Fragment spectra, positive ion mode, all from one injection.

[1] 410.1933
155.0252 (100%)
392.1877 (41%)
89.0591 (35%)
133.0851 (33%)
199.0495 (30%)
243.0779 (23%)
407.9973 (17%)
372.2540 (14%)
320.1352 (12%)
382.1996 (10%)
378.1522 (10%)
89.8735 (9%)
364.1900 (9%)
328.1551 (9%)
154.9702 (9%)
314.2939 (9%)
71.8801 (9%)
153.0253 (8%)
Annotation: By mass alone: 133.0851 C6H13O3+, 89.0591 C4H9O2+. Often a marker: 133.0851 (polyethylene glycol unit), 89.0591 (polyethylene glycol unit); isomers are possible. Observed at 409 s.

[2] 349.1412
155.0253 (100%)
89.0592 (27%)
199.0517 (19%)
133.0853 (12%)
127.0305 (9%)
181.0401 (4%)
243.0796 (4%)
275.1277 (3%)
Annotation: By mass alone: 133.0853 C6H13O3+, 89.0592 C4H9O2+. Often a marker: 89.0592 (polyethylene glycol unit); isomers are possible. Observed at 401 s.

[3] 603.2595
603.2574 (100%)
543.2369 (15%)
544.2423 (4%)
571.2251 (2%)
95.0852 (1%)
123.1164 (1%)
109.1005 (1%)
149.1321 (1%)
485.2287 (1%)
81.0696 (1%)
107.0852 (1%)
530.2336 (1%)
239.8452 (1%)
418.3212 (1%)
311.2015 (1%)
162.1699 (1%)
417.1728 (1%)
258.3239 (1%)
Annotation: Mass differences fit C2H4O2 to 543.2369. By mass alone: 149.1321 C11H17+, 123.1164 C9H15+, 109.1005 C8H13+, 107.0852 C8H11+, 95.0852 C7H11+, 81.0696 C6H9+. Observed at 663 s.

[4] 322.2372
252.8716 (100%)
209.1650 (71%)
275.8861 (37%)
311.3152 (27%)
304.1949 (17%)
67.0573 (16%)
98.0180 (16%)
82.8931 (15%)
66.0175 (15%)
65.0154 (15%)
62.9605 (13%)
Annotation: Best ion formula, uncertain: C19H32NO3+. Observed at 857 s.

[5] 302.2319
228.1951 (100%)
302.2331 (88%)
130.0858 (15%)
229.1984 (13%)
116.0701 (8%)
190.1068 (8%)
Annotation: Formula candidates: C16H32NO4+, score 0.88. Under C16H32NO4+: assigned ions: 228.1951 C13H26NO2+, 190.1068 C8H16NO4+, 130.0858 C6H12NO2+, 116.0701 C5H10NO2+. Observed at 350 s.

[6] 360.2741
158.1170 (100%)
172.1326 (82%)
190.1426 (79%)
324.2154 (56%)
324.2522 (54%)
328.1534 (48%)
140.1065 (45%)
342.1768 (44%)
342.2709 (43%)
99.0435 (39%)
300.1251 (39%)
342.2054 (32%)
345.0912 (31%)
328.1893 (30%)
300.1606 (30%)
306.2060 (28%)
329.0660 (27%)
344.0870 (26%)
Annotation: Best ion formula, uncertain: C19H38NO5+. Observed at 403 s.

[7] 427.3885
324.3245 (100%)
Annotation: C25H51N2O3+; most likely C25H50N2O3 as [M+H]+. No structure assigned. This scan alone may not settle the call. Observed at 585 s.
Possible structures for C25H50N2O3 [M+H]+ (probability): carboxymethyl-dimethyl-[3-(octadecanoylamino)propyl]azanium, CCCCCCCCCCCCCCCCCC(=O)NCCC[N+](C)(C)CC(=O)[O-], p=37%; CC(C)CCCCCCCCCCCCCCC(=O)NCCC[N+](C)(C)CC(=O)[O-], p=6%; other, p=57%
Assigned peaks: 324.3245: C21H42NO+

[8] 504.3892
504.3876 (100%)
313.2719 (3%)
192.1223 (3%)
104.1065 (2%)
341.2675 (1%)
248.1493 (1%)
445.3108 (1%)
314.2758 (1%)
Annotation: Formula candidates: C27H54NO7+, score 0.72. Under C27H54NO7+: fragment formulas: 341.2675 C20H37O4+, 313.2719 C19H37O3+, 192.1223 C8H18NO4+. Observed at 563 s.

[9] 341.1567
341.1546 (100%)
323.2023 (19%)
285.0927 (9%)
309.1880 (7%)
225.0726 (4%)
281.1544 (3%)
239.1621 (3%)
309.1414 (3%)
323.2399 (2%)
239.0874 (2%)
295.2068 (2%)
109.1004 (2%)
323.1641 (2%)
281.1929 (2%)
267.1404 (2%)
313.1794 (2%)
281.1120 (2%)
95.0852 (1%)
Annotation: Mass differences fit C4H8 to 285.0927. By mass alone: 109.1004 C8H13+, 95.0852 C7H11+. Observed at 520 s.

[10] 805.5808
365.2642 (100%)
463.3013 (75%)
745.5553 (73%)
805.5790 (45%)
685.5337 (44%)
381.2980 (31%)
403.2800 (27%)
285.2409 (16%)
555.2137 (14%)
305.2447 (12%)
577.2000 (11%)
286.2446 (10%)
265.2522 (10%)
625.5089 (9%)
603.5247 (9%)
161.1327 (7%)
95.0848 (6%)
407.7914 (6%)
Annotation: Mass differences fit C2H4O2 to 745.5553. By mass alone: 95.0848 C7H11+. Observed at 824 s.

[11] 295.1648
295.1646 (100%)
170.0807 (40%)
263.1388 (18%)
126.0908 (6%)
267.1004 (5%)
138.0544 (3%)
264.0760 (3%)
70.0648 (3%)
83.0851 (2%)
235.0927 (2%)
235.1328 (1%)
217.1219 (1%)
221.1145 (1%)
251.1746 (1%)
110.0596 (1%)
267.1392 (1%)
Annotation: Best ion formula, uncertain: C15H23N2O4+. Observed at 346 s.
Assigned peaks: 70.0648: C4H8N+; 83.0851: C6H11+; 126.0908: C7H12NO+; 138.0544: C7H8NO2+; 170.0807: C8H12NO3+; 263.1388: C14H19N2O3+ loss of CH4O; 295.1646: C15H23N2O4+ (precursor)

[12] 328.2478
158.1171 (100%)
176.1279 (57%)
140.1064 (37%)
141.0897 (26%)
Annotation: [M+H]+ of C18H33NO4; probably CC(C)CC1NC(=O)CCCCCCCC(C)OC(=O)CC1O or a near isomer. Observed at 419 s.
Possible structures for C18H33NO4 [M+H]+ (probability): CC(C)CC1NC(=O)CCCCCCCC(C)OC(=O)CC1O, p=31%; other, p=69%
Assigned peaks: 140.1064: C8H14NO+; 141.0897: C8H13O2+; 158.1171: C8H16NO2+; 176.1279: C8H18NO3+

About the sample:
Source given for the study: environmental samples
Acquired on: LTQ Orbitrap Elite
Preparation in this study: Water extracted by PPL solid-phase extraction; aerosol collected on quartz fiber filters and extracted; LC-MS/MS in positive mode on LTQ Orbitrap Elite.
Latitude and longitude as deposited: 32.63 N, 117.14 W
Setting: surf zone
Material: seawater or river water
Extract: PPL solid-phase extraction
Method: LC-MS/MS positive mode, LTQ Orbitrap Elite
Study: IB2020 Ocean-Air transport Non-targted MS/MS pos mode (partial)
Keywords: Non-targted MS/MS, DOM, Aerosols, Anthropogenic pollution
